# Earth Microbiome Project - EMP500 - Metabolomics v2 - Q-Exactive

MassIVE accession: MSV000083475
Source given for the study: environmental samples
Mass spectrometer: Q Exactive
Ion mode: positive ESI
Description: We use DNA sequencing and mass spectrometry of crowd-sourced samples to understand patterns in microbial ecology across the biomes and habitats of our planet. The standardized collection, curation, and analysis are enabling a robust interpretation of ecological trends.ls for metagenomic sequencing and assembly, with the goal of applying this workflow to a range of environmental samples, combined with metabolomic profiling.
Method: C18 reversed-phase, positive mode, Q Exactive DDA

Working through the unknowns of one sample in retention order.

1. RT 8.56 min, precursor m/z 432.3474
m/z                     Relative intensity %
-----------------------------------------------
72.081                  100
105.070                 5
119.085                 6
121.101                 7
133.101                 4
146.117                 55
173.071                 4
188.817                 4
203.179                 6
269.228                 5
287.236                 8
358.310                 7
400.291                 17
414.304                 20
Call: Tentative composition C27H46NO3+. Estimated probability 0.90.
Fragment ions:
  72.081 C4H10N+
  105.070 C8H9+
  119.085 C9H11+
  121.101 C9H13+
  133.101 C10H13+
  146.117 C7H16NO2+
  203.179 C15H23+
  358.310 C24H40NO+ (loss of C3H6O2)

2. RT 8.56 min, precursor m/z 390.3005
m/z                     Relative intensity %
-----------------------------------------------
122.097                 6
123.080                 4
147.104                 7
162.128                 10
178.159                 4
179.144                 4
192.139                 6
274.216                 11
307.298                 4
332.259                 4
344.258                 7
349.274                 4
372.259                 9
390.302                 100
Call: Tentative composition C24H40NO3+. Estimated probability 0.71.
Fragment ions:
  122.097 C8H12N+
  123.080 C8H11O+
  147.104 C10H13N+•
  162.128 C11H16N+
  178.159 C12H20N+
  179.144 C12H19O+
  192.139 C12H18NO+ (loss of C12H22O2)
  274.216 C18H28NO+ (loss of C6H12O2)
  332.259 C21H34NO2+ (loss of C3H6O)
  344.258 C22H34NO2+ (loss of C2H6O)
  349.274 C22H37O3+ (loss of C2H3N)
  390.302 precursor

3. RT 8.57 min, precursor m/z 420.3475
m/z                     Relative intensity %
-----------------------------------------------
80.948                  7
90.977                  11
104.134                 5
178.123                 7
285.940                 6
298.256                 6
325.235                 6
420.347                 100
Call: Composition C26H46NO3+; not identified further. A better scan would help confirm this.

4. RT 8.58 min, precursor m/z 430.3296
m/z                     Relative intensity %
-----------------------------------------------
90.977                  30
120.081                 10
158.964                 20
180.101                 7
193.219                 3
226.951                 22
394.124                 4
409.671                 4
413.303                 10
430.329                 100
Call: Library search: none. No confident formula. Losses from the precursor: NH3 to 413.303. Low-mass fragments fit 120.081 C8H10N+.

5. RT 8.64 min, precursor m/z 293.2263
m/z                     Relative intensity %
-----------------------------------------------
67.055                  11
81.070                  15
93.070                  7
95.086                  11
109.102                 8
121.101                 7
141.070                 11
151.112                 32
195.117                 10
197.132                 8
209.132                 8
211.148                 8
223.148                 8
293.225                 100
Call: Tentative composition C22H29+. Estimated probability 0.66.
Possible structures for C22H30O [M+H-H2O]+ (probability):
  Desogestrel, C#CC1(O)CCC2C3CCC4=CCCCC4C3C(=C)CC21CC: 0.27
  none of these: 0.73
Fragment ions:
  67.055 C5H7+
  81.070 C6H9+
  93.070 C7H9+
  95.086 C7H11+ (loss of C15H18)
  109.102 C8H13+ (loss of C14H16)
  121.101 C9H13+ (loss of C13H16)
  141.070 C11H9+ (loss of C11H20)
  195.117 C15H15+ (loss of C7H14)
  197.132 C15H17+ (loss of C7H12)
  209.132 C16H17+ (loss of C6H12)
  211.148 C16H19+ (loss of C6H10)
  223.148 C17H19+ (loss of C5H10)
  293.225 precursor

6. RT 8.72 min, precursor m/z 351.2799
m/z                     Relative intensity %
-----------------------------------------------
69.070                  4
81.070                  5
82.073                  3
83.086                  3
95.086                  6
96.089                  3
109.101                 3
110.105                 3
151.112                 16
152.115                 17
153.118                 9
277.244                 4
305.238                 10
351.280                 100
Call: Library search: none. No confident formula. Losses from the precursor: C2H6O to 305.238. Low-mass fragments fit 151.112 C10H15O+, 109.101 C8H13+, 95.086 C7H11+, 83.086 C6H11+, 81.070 C6H9+, 69.070 C5H9+.

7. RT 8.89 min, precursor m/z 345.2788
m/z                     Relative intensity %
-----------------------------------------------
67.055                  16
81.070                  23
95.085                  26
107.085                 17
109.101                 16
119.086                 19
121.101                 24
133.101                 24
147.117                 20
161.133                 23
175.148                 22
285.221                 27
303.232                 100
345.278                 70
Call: A weak lead: FA 20:5 ester of isopropanol, C23H36O2, [M+H]+. Estimated probability 0.65.
Fragment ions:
  67.055 C5H7+
  81.070 C6H9+
  95.085 C7H11+
  107.085 C8H11+
  109.101 C8H13+
  119.086 C9H11+
  121.101 C9H13+
  133.101 C10H13+
  147.117 C11H15+ (loss of C12H22O2)
  161.133 C12H17+ (loss of C11H20O2)
  175.148 C13H19+ (loss of C10H18O2)
  285.221 C20H29O+ (loss of C3H8O)
  303.232 C20H31O2+ (loss of C3H6)
  345.278 precursor

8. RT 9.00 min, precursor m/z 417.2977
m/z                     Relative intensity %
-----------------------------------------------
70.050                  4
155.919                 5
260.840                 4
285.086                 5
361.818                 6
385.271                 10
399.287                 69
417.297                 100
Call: Tentative composition C24H42NaO4+. A better scan would help confirm this. Estimated probability 0.69.
Fragment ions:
  385.271 C23H38NaO3+ (loss of CH4O)
  399.287 C24H40NaO3+ (loss of H2O)
  417.297 precursor

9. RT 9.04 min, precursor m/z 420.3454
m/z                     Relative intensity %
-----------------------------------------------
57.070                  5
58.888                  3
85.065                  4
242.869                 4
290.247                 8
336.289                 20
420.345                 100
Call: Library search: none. No confident formula. Low-mass fragments fit 85.065 C5H9O+, 57.070 C4H9+.

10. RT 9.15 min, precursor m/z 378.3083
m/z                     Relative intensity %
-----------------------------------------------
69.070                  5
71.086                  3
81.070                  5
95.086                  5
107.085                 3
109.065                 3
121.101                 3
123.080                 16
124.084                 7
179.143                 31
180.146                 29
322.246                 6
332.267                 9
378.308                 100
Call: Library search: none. No confident formula. Losses from the precursor: C2H6O to 332.267, C4H8 to 322.246. Low-mass fragments fit 123.080 C8H11O+, 121.101 C9H13+, 109.065 C7H9O+, 107.085 C8H11+, 95.086 C7H11+, 81.070 C6H9+, 71.086 C5H11+, 69.070 C5H9+.

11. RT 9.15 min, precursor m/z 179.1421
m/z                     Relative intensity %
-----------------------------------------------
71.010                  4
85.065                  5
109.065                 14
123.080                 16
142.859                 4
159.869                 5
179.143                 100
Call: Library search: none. No confident formula. Losses from the precursor: C4H8 to 123.080. Low-mass fragments fit 123.080 C8H11O+, 109.065 C7H9O+, 85.065 C5H9O+.

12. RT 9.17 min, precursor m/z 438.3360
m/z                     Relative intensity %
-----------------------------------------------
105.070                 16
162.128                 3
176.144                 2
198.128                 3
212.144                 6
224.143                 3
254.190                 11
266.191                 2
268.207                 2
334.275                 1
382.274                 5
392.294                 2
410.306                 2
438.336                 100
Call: Tentative composition C29H44NO2+. Estimated probability 0.67.
Fragment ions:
  105.070 C8H9+
  162.128 C11H16N+
  176.144 C12H18N+
  198.128 C14H16N+
  212.144 C15H18N+
  224.143 C16H18N+
  254.190 C18H24N+ (loss of C11H20O2)
  266.191 C19H24N+ (loss of C10H20O2)
  268.207 C19H26N+ (loss of C10H18O2)
  334.275 C21H36NO2+ (loss of C8H8)
  382.274 C25H36NO2+ (loss of C4H8)
  392.294 C27H38NO+ (loss of C2H6O)
  410.306 C27H40NO2+ (loss of C2H4)
  438.336 precursor

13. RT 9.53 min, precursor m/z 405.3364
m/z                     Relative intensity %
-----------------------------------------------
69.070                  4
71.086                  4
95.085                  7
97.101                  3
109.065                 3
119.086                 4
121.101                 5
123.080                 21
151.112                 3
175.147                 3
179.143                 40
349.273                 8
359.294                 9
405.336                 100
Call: C26H45O3+; most likely C26H44O3 as [M+H]+. No structure assigned. Estimated probability 0.75.
Possible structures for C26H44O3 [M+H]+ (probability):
  CCCCCc1oc(C=CCCCCCCCCCCCCC(=O)O)c(C)c1C (in silico): 0.20
  none of these: 0.80
Fragment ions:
  69.070 C5H9+
  71.086 C5H11+
  95.085 C7H11+
  97.101 C7H13+
  109.065 C7H9O+
  119.086 C9H11+
  121.101 C9H13+
  123.080 C8H11O+
  151.112 C10H15O+
  175.147 C13H19+
  179.143 C12H19O+
  349.273 C22H37O3+ (loss of C4H8)
  359.294 C24H39O2+ (loss of C2H6O)
  405.336 precursor

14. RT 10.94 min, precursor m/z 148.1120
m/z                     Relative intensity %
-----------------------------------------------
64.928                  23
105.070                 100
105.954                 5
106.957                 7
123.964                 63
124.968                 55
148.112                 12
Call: Composition C10H14N+; not identified further. A better scan would help confirm this. Some main peaks are unassigned, so the spectrum may be mixed.

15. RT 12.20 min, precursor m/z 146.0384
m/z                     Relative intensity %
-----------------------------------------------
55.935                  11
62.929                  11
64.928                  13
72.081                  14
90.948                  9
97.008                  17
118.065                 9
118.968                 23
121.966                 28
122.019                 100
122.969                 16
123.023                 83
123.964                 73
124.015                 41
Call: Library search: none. No confident formula.

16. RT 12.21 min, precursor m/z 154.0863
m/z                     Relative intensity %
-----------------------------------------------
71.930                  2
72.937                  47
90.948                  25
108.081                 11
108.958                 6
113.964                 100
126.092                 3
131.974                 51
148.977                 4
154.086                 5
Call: Tentative composition C8H12NO2+. This spectrum alone may not be enough to confirm it. Some main peaks are unassigned, so the spectrum may be mixed.
